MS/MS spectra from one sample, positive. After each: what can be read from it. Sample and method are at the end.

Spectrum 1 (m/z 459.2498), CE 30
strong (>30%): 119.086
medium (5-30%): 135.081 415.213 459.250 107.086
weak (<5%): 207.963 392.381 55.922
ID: Low-mass fragments fit 135.081 C9H11O+, 119.086 C9H11+, 107.086 C8H11+. Ranked ion formulas (unconfirmed): C25H35N2O6+ (score 0.35, explains 74%). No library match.

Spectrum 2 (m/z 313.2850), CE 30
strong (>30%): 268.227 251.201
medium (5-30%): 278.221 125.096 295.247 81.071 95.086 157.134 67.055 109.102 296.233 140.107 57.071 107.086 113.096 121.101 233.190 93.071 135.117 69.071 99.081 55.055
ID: Precursor loses C2H7N to 268.227. Low-mass fragments fit 157.134 C8H17N2O+, 140.107 C8H14NO+, 125.096 C8H13O+, 121.101 C9H13+, 113.096 C7H13O+, 109.102 C8H13+, 107.086 C8H11+, 99.081 C6H11O+, 95.086 C7H11+, 93.071 C7H9+, 81.071 C6H9+, 69.071 C5H9+. Ranked ion formulas (unconfirmed): C18H37N2O2+ (score 0.25, explains 64%). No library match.

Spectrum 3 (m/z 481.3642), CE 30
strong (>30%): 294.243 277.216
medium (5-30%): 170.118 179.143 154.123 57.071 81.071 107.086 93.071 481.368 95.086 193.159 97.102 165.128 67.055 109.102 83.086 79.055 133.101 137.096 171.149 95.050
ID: Ranked ion formulas (unconfirmed): C27H49N2O5+ (score 0.81, explains 95%). Assuming C27H49N2O5+: peaks explained: 294.243 C18H32NO2+, 277.216 C18H29O2+, 193.159 C13H21O+, 179.143 C12H19O+, 171.149 C9H19N2O+, 170.118 C9H16NO2+, 165.128 C11H17O+, 154.123 C9H16NO+, 137.096 C9H13O+, 133.101 C10H13+, 109.102 C8H13+, 107.086 C8H11+, 97.102 C7H13+, 95.086 C7H11+, 95.050 C6H7O+, 93.071 C7H9+, 83.086 C6H11+, 81.071 C6H9+, 79.055 C6H7+, 67.055 C5H7+, 57.071 C4H9+. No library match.

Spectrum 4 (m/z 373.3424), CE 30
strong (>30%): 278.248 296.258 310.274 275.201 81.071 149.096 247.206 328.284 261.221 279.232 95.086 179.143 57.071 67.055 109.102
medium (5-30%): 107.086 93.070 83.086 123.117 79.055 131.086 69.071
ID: Low-mass fragments fit 149.096 C10H13O+, 131.086 C10H11+, 123.117 C9H15+, 109.102 C8H13+, 107.086 C8H11+, 95.086 C7H11+, 93.070 C7H9+, 83.086 C6H11+, 81.071 C6H9+, 79.055 C6H7+, 69.071 C5H9+, 67.055 C5H7+, 57.071 C4H9+. No formula scored well. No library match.

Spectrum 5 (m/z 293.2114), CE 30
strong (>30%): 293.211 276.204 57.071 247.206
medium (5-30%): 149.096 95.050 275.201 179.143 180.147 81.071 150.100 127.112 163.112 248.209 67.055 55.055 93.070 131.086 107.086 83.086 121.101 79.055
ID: Ion formula C18H29O3+; adduct and structure open.
Fragment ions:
- 55.055 C4H7+
- 57.071 C4H9+
- 67.055 C5H7+
- 79.055 C6H7+
- 81.071 C6H9+
- 83.086 C6H11+
- 93.070 C7H9+
- 95.050 C6H7O+
- 107.086 C8H11+
- 121.101 C9H13+
- 127.112 C8H15O+
- 131.086 C10H11+
- 149.096 C10H13O+
- 163.112 C11H15O+
- 179.143 C12H19O+
- 247.206 C17H27O+
- 275.201 C18H27O2+
- 293.211 precursor

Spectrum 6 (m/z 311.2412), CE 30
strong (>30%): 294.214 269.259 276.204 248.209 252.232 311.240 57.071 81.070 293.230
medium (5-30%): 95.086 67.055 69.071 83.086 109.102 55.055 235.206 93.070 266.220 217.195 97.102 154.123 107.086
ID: Ion formula C18H32NO3+; adduct and structure open. The selected precursor is its M+1 isotope peak.

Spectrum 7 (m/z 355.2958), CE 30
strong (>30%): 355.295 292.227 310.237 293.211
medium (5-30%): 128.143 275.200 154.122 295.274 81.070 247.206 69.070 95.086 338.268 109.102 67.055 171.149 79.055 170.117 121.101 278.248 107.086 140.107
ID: Ion formula probably C20H39N2O3+.

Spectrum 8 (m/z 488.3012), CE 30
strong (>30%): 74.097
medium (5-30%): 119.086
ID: Ranked ion formulas (unconfirmed): C28H42NO6+ (score 0.90, explains 93%). Assuming C28H42NO6+: main product ions: 119.086 C9H11+, 74.097 C4H12N+. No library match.

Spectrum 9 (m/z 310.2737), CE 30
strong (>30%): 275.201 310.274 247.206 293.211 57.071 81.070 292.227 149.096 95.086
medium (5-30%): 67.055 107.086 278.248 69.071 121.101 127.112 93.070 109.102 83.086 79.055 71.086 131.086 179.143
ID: Ion formula probably C19H36NO2+.
Fragment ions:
- 57.071 C4H9+
- 67.055 C5H7+
- 69.071 C5H9+
- 71.086 C5H11+
- 79.055 C6H7+
- 81.070 C6H9+
- 83.086 C6H11+
- 93.070 C7H9+
- 95.086 C7H11+
- 107.086 C8H11+
- 109.102 C8H13+
- 121.101 C9H13+
- 127.112 C8H15O+
- 131.086 C10H11+
- 149.096 C10H13O+
- 179.143 C12H19O+
- 247.206 C17H27O+
- 310.274 precursor

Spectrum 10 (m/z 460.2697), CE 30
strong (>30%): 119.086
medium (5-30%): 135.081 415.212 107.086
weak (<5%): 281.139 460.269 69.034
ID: Ranked ion formulas (unconfirmed): C26H38NO6+ (score 0.90, explains 95%). Assuming C26H38NO6+: main product ions: 415.212 C24H31O6+, 281.139 C15H21O5+, 135.081 C9H11O+, 119.086 C9H11+, 107.086 C8H11+. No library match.

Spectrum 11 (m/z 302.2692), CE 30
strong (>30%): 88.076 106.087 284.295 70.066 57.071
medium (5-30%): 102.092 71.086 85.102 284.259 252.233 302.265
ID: C17H36NO3+; most likely C17H35NO3 as [M+H]+. No structure assigned.
Fragment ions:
- 57.071 C4H9+
- 70.066 C4H8N+
- 71.086 C5H11+
- 85.102 C6H13+
- 88.076 C4H10NO+
- 102.092 C5H12NO+
- 106.087 C4H12NO2+
- 252.233 C16H30NO+
- 284.259 C17H34NO2+

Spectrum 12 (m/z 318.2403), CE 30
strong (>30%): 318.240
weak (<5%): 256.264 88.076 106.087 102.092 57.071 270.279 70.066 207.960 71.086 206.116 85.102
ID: Low-mass fragments fit 106.087 C4H12NO2+, 102.092 C5H12NO+, 88.076 C4H10NO+, 85.102 C6H13+, 71.086 C5H11+, 70.066 C4H8N+, 57.071 C4H9+. Possible markers: 70.066 (proline immonium). No formula scored well. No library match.

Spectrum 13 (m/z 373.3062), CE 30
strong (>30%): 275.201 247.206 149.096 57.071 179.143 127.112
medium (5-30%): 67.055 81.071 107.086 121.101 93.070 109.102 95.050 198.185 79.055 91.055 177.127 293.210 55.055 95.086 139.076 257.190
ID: Low-mass fragments fit 149.096 C10H13O+, 127.112 C8H15O+, 121.101 C9H13+, 109.102 C8H13+, 107.086 C8H11+, 95.086 C7H11+, 95.050 C6H7O+, 93.070 C7H9+, 91.055 C7H7+, 81.071 C6H9+, 79.055 C6H7+, 67.055 C5H7+, 55.055 C4H7+. Possible markers: 91.055 (benzyl or tropylium). No formula scored well. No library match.

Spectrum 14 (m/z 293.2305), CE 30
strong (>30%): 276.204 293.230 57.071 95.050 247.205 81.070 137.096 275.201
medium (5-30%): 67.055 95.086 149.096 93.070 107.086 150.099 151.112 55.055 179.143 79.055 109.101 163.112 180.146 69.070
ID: Ion formula probably C18H30NO2+. The selected precursor is its M+1 isotope peak.

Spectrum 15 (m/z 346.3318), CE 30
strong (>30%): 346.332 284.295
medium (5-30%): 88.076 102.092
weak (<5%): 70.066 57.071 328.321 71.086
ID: Tentatively 2-[2-(2-hydroxyethoxy)ethyl-tetradecylamino]ethanol, CCCCCCCCCCCCCCN(CCO)CCOCCO or a related isomer (C20H43NO3, [M+H]+).
Possible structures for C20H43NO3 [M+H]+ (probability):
- 2-[2-(2-hydroxyethoxy)ethyl-tetradecylamino]ethanol, CCCCCCCCCCCCCCN(CCO)CCOCCO, p=54%
- something else, p=46%
Fragment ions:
- 57.071 C4H9+
- 70.066 C4H8N+
- 71.086 C5H11+
- 88.076 C4H10NO+
- 102.092 C5H12NO+
- 284.295 C18H38NO+
- 328.321 C20H42NO2+
- 346.332 precursor

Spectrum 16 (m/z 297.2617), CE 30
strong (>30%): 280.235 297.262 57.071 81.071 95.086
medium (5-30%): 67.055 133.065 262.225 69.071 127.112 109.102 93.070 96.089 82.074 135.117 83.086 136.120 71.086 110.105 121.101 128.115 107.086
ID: Ion formula C18H34NO2+; adduct and structure open. The selected precursor is its M+1 isotope peak.

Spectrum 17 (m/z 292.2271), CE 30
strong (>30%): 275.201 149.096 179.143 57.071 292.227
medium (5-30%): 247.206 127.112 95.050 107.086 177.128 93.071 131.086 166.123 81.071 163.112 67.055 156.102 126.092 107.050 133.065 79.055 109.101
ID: Ion formula probably C18H30NO2+.
Fragment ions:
- 57.071 C4H9+
- 67.055 C5H7+
- 79.055 C6H7+
- 81.071 C6H9+
- 93.071 C7H9+
- 95.050 C6H7O+
- 107.050 C7H7O+
- 107.086 C8H11+
- 109.101 C8H13+
- 126.092 C7H12NO+
- 127.112 C8H15O+
- 131.086 C10H11+
- 133.065 C9H9O+
- 149.096 C10H13O+
- 156.102 C8H14NO2+
- 163.112 C11H15O+
- 166.123 C10H16NO+
- 177.128 C12H17O+
- 179.143 C12H19O+
- 247.206 C17H27O+
- 275.201 C18H27O2+
- 292.227 precursor

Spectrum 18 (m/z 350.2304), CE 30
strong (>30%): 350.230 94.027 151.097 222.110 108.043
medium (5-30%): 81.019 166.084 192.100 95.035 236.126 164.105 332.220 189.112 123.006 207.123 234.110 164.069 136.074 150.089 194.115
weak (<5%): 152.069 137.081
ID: C18H33NNaO4+; most likely C18H33NO4 as [M+Na]+. No structure assigned.
Fragment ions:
- 81.019 CH5O4+
- 94.027 C3H5NNaO+
- 95.035 C2H7O4+
- 108.043 C4H7NNaO+
- 123.006 C4H4NaO3+
- 136.074 C6H11NNaO+
- 137.081 C5H13O4+
- 150.089 C7H13NNaO+
- 151.097 C6H15O4+
- 152.069 C6H11NNaO2+
- 164.069 C7H11NNaO2+
- 164.105 C8H15NNaO+
- 166.084 C7H13NNaO2+
- 189.112 C9H17O4+
- 192.100 C9H15NNaO2+
- 194.115 C9H17NNaO2+
- 222.110 C10H17NNaO3+
- 234.110 C11H17NNaO3+
- 236.126 C11H19NNaO3+
- 350.230 precursor

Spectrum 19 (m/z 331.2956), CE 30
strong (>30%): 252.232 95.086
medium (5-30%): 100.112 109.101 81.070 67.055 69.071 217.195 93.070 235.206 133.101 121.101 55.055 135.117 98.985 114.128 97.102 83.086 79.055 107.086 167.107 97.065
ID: Ion formula C18H39N2O3+; adduct and structure open. Another ion of the same compound would help confirm this.
Fragment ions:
- 55.055 C4H7+
- 67.055 C5H7+
- 69.071 C5H9+
- 79.055 C6H7+
- 81.070 C6H9+
- 83.086 C6H11+
- 93.070 C7H9+
- 95.086 C7H11+
- 97.065 C6H9O+
- 97.102 C7H13+
- 100.112 C6H14N+
- 107.086 C8H11+
- 109.101 C8H13+
- 114.128 C7H16N+
- 121.101 C9H13+
- 133.101 C10H13+
- 135.117 C10H15+
- 167.107 C10H15O2+
- 217.195 C16H25+
- 235.206 C16H27O+

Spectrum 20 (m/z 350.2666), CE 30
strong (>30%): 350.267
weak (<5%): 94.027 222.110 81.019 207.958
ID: Ion formula probably C19H37NNaO3+.
Fragment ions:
- 94.027 C3H5NNaO+
- 222.110 C10H17NNaO3+
- 350.267 precursor

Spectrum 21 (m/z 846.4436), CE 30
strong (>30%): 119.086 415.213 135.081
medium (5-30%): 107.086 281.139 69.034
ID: Low-mass fragments fit 135.081 C9H11O+, 119.086 C9H11+, 107.086 C8H11+. No formula scored well. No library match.

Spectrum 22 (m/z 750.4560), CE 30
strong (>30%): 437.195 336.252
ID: Ranked ion formulas (unconfirmed): C37H69NO12P+ (score 0.57, explains 95%); C42H65NNaO9+ (score 0.30, explains 94%). Top candidate: [M+H]+ of C37H68NO12P. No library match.
